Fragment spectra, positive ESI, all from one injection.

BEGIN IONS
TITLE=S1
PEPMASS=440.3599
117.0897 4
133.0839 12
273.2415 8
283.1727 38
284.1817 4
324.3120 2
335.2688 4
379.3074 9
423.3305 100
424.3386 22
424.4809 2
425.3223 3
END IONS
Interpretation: Ion formula probably C22H50NO7+. The call may need more than this one scan. Retention time: 23.6 min.
Assigned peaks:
  117.0897 = C6H13O2+
  283.1727 = C12H27O7+
  423.3305 = C22H47O7+ (NH3 lost)
Candidates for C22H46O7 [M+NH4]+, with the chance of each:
  CCCCCCCCCCOCCOCCOCCOCCOCCOCCO 19%
  none of these 81%

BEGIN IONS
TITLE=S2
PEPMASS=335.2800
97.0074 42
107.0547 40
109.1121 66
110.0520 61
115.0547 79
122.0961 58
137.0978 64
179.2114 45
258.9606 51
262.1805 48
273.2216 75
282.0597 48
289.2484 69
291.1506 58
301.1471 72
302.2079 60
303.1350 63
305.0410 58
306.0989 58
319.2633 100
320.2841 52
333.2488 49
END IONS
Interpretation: By mass alone: 122.0961 C8H12N+, 115.0547 C9H7+. No formula scored well. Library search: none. Retention time: 23.7 min.

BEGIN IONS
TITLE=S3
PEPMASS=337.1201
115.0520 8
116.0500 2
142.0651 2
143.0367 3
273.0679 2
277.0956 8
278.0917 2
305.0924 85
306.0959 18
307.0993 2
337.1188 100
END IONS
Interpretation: Reads as metal adduct ion. Retention time: 24.0 min.

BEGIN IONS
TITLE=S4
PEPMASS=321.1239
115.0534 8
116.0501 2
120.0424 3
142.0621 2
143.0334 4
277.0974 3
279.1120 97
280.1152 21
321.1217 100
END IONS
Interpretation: Mass differences fit C2H2O to 279.1120. By mass alone: 115.0534 C9H7+. No formula scored well. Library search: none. Retention time: 24.8 min.

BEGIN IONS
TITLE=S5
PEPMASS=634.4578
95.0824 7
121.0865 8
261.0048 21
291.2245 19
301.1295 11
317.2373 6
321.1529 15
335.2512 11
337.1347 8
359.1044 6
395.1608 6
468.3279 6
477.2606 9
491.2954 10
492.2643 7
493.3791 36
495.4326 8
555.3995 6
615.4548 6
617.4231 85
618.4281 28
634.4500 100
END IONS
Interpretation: [M+NH4]+ of C33H60O10; a weak lead is Nonoxynol-9, CCCCCCCCCc1ccc(OCCOCCOCCOCCOCCOCCOCCOCCOCCO)cc1 or something close to it. This scan alone may not settle the call. Retention time: 25.1 min.
Assigned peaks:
  301.1295 = C17H19NO4+•
  321.1529 = C14H25O8+
  617.4231 = C33H61O10+ (NH3 lost)
  634.4500 = C33H64NO10+ (precursor)
Candidates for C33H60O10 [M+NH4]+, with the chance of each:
  Nonoxynol-9, CCCCCCCCCc1ccc(OCCOCCOCCOCCOCCOCCOCCOCCOCCO)cc1 33%
  CCC(C)CCC(CC)c1ccc(OCCOCCOCCOCCOCCOCCOCCOCCOCCO)cc1 5%
  CCC(C)CC(C)(CC)c1ccc(OCCOCCOCCOCCOCCOCCOCCOCCOCCO)cc1 5%
  none of these 57%

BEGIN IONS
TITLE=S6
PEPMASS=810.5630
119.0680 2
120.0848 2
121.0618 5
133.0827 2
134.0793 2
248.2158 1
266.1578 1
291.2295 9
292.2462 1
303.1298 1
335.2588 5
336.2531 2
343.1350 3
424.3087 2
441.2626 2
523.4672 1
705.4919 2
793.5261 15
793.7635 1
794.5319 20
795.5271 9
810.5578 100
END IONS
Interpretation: Ion formula probably C41H80NO14+. This scan alone may not settle the call. Retention time: 25.2 min.
Assigned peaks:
  266.1578 = C11H24NO6+
  291.2295 = C19H31O2+
  292.2462 = C15H34NO4+
  336.2531 = C20H34NO3+
  343.1350 = C16H23O8+
  441.2626 = C27H37O5+
  523.4672 = C33H63O4+
  793.5261 = C41H77O14+ (NH3 lost)
  810.5578 = C41H80NO14+ (precursor)

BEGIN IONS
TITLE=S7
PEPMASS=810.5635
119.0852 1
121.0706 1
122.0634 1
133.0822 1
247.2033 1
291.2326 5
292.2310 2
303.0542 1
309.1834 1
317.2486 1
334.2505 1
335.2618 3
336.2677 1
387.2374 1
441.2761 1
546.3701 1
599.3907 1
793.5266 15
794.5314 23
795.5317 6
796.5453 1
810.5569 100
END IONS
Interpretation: Ion formula probably C41H80NO14+. Retention time: 25.2 min.
Assigned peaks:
  247.2033 = C17H27O+
  303.0542 = C8H15O12+
  793.5266 = C41H77O14+ (NH3 lost)
  810.5569 = C41H80NO14+ (precursor)

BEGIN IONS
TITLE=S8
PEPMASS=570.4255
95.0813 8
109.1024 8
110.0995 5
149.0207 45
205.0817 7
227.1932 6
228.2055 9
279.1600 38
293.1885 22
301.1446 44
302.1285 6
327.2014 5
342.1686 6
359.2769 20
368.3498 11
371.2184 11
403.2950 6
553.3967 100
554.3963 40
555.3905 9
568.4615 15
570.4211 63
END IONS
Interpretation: Mass differences fit NH3 to 553.3967. Candidate ion formulas, none certain: C34H56N3O4+ (score 0.35, explains 76%). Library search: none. Retention time: 25.2 min.

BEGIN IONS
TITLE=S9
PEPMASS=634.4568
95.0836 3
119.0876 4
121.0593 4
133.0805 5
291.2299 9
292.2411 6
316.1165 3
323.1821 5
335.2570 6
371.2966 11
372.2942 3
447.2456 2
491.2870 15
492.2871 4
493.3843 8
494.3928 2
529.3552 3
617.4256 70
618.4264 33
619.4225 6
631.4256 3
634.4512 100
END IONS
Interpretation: Likely Nonoxynol-9, CCCCCCCCCc1ccc(OCCOCCOCCOCCOCCOCCOCCOCCOCCO)cc1 or a close isomer (C33H60O10, [M+NH4]+). Retention time: 25.4 min.
Assigned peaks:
  291.2299 = C19H31O2+
  323.1821 = C18H27O5+
  335.2570 = C21H35O3+
  493.3843 = C30H53O5+
  617.4256 = C33H61O10+ (NH3 lost)
  634.4512 = C33H64NO10+ (precursor)
Candidates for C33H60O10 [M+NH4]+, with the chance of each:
  Nonoxynol-9, CCCCCCCCCc1ccc(OCCOCCOCCOCCOCCOCCOCCOCCOCCO)cc1 49%
  CCC(C)CCC(CC)c1ccc(OCCOCCOCCOCCOCCOCCOCCOCCOCCO)cc1 8%
  CCC(C)CC(C)(CC)c1ccc(OCCOCCOCCOCCOCCOCCOCCOCCOCCO)cc1 7%
  CCCCCCC(C)(C)c1ccc(OCCOCCOCCOCCOCCOCCOCCOCCOCCO)cc1 3%
  none of these 33%

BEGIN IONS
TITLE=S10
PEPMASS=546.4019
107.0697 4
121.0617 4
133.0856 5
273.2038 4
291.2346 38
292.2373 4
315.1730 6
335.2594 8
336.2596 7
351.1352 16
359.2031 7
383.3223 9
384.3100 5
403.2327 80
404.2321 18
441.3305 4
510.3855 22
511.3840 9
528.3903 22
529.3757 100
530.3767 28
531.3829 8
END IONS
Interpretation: Ion formula probably C29H56NO8+. The call may need more than this one scan. Retention time: 25.6 min.

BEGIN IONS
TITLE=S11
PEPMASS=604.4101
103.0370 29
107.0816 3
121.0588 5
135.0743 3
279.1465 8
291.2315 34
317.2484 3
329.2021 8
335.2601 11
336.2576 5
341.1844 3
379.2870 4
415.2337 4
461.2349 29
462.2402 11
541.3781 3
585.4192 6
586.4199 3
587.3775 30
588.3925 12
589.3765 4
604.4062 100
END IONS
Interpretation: Mass differences fit NH3 to 587.3775. No formula scored well. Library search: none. Retention time: 25.6 min.

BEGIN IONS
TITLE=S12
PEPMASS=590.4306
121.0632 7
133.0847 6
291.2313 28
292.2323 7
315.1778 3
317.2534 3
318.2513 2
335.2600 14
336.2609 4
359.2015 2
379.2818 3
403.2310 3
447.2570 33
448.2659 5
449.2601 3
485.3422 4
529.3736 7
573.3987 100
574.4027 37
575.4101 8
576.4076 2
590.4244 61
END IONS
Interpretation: Ion formula probably C31H60NO9+. Retention time: 25.7 min.
Assigned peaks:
  121.0632 = C8H9O+
  291.2313 = C19H31O2+
  447.2570 = C22H39O9+
  529.3736 = C29H53O8+ (C2H7NO lost)
  573.3987 = C31H57O9+ (NH3 lost)
  590.4244 = C31H60NO9+ (precursor)
Candidates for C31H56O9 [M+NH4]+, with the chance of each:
  CCCCCCCCCc1ccc(OCCOCCOCCOCCOCCOCCOCCOCCO)cc1 13%
  CCCCCCC(C)(C)c1ccc(OCCOCCOCCOCCOCCOCCOCCOCCO)cc1 7%
  none of these 80%

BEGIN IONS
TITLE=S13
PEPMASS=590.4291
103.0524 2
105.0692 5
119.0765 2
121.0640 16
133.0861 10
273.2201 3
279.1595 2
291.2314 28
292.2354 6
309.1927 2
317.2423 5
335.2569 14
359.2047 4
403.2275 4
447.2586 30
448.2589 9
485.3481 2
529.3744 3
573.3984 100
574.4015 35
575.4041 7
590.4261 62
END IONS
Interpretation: Ion formula probably C31H60NO9+. Retention time: 25.7 min.
Assigned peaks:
  105.0692 = C8H9+
  121.0640 = C8H9O+
  291.2314 = C19H31O2+
  359.2047 = C18H31O7+
  447.2586 = C22H39O9+
  573.3984 = C31H57O9+ (NH3 lost)
  590.4261 = C31H60NO9+ (precursor)
Candidates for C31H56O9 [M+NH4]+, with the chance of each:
  CCCCCCCCCc1ccc(OCCOCCOCCOCCOCCOCCOCCOCCO)cc1 13%
  CCCCCCC(C)(C)c1ccc(OCCOCCOCCOCCOCCOCCOCCOCCO)cc1 7%
  none of these 80%

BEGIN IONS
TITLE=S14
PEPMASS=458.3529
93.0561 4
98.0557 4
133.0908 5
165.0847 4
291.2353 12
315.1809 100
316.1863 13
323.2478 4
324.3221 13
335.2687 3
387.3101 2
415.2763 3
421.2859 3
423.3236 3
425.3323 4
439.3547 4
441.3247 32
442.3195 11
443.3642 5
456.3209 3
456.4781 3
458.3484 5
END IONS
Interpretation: Mass differences fit NH3 to 441.3247. Candidate ion formulas, none certain: C24H49N3O3P+ (score 0.13, explains 43%). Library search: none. Retention time: 25.7 min.

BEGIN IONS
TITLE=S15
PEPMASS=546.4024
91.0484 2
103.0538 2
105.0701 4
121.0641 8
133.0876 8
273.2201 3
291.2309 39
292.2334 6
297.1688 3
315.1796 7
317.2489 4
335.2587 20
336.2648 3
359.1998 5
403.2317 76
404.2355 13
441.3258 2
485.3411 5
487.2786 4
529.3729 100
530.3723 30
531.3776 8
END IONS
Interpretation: Ion C29H56NO8+, likely [M+NH4]+ of C29H52O8; structure open. Class: Benzene and substituted derivatives. Retention time: 25.8 min.
Assigned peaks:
  121.0641 = C8H9O+
  291.2309 = C19H31O2+
  315.1796 = C16H27O6+
  403.2317 = C20H35O8+
  529.3729 = C29H53O8+ (NH3 lost)
Candidates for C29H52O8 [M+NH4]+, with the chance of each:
  CCCCCCC(C)(C)c1ccc(OCCOCCOCCOCCOCCOCCOCCO)cc1 8%
  CCCCCCCCCc1ccc(OCCOCCOCCOCCOCCOCCOCCO)cc1 5%
  none of these 87%

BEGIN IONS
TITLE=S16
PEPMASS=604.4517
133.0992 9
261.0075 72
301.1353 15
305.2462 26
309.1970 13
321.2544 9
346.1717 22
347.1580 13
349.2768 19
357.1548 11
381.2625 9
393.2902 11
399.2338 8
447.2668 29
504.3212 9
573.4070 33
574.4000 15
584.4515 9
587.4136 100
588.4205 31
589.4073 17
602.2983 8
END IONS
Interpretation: Mass differences fit CH5N to 573.4070. No formula scored well. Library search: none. Retention time: 26.6 min.

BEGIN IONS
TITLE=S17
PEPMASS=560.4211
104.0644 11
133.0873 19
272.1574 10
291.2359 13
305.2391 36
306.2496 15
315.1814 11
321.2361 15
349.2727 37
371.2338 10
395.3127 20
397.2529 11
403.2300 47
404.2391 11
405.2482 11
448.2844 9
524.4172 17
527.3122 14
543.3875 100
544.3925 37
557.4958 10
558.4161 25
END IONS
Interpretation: Ion formula probably C30H58NO8+. This scan alone may not settle the call. Retention time: 26.7 min.
Assigned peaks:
  395.3127 = C24H43O4+
  403.2300 = C20H35O8+
  405.2482 = C20H37O8+
  543.3875 = C30H55O8+ (NH3 lost)

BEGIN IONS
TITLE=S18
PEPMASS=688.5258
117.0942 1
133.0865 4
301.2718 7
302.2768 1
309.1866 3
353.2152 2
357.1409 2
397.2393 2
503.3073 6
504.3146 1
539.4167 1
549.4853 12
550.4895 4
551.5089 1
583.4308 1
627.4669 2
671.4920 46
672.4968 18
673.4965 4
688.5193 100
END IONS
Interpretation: Ion C34H74NO12+, likely [M+NH4]+ of C34H70O12; structure open. Retention time: 26.8 min.
Assigned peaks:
  301.2718 = C18H37O3+
  353.2152 = C16H33O8+
  503.3073 = C22H47O12+
  627.4669 = C32H67O11+ (C2H7NO lost)
  671.4920 = C34H71O12+ (NH3 lost)
  688.5193 = C34H74NO12+ (precursor)
Candidates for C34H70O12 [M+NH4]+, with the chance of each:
  CCCCCCCCCCCCOCCOCCOCCOCCOCCOCCOCCOCCOCCOCCOCCO 49%
  none of these 51%

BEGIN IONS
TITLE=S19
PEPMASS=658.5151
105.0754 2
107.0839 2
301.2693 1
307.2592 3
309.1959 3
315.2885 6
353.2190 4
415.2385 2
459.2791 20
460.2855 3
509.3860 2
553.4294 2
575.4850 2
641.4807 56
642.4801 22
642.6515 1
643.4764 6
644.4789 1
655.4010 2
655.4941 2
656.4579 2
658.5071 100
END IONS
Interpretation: Ion formula probably C33H72NO11+. Class: Organooxygen compounds. Retention time: 26.8 min.
Assigned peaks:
  315.2885 = C19H39O3+
  459.2791 = C20H43O11+
  553.4294 = C29H61O9+
  641.4807 = C33H69O11+ (NH3 lost)
  642.4801 = C32H68NO11+ (CH4 lost)
  658.5071 = C33H72NO11+ (precursor)

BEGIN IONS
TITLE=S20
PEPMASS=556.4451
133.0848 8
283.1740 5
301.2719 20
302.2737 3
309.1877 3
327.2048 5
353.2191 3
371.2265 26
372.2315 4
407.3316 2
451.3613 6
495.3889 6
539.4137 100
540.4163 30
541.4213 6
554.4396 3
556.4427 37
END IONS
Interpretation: [M+NH4]+ of C28H58O9; a weak lead is Octaethylene glycol monododecyl ether, CCCCCCCCCCCCOCCOCCOCCOCCOCCOCCOCCOCCO or something close to it. Class: Organooxygen compounds. Retention time: 27.1 min.
Assigned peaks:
  133.0848 = C6H13O3+
  283.1740 = C12H27O7+
  301.2719 = C18H37O3+
  371.2265 = C16H35O9+
  451.3613 = C24H51O7+
  495.3889 = C26H55O8+ (C2H7NO lost)
  539.4137 = C28H59O9+ (NH3 lost)
  556.4427 = C28H62NO9+ (precursor)
Candidates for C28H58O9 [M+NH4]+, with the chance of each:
  Octaethylene glycol monododecyl ether, CCCCCCCCCCCCOCCOCCOCCOCCOCCOCCOCCOCCO 69%
  none of these 31%

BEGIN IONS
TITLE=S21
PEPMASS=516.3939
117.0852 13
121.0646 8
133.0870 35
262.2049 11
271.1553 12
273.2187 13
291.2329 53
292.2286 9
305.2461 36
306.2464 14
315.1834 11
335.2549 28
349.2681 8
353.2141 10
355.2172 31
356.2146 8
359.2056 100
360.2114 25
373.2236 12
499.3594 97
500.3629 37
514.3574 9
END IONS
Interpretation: Ion formula probably C28H54NO7+. Retention time: 27.1 min.

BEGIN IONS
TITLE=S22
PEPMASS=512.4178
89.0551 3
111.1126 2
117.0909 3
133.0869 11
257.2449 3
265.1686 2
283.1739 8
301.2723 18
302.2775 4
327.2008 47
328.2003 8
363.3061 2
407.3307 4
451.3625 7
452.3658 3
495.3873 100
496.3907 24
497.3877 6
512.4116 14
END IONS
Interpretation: [M+NH4]+ of C26H54O8; a weak lead is Dodecylheptaglycol, CCCCCCCCCCCCOCCOCCOCCOCCOCCOCCOCCO or something close to it. Class: Organooxygen compounds. Retention time: 27.2 min.
Assigned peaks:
  283.1739 = C12H27O7+
  327.2008 = C14H31O8+
  451.3625 = C24H51O7+ (C2H7NO lost)
  495.3873 = C26H55O8+ (NH3 lost)
  512.4116 = C26H58NO8+ (precursor)
Candidates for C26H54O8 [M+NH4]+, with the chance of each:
  Dodecylheptaglycol, CCCCCCCCCCCCOCCOCCOCCOCCOCCOCCOCCO 60%
  none of these 40%

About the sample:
Organism: Paracoccus homiensis
Instrument: micrOTOF-Q II
Insecticidal activity class: C
Medium: A1 liquid medium
Material: bacterial culture extract
Method: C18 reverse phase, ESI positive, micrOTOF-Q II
Extract: ethyl acetate
Title: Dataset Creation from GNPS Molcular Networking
Keywords: Marine, Bacteria
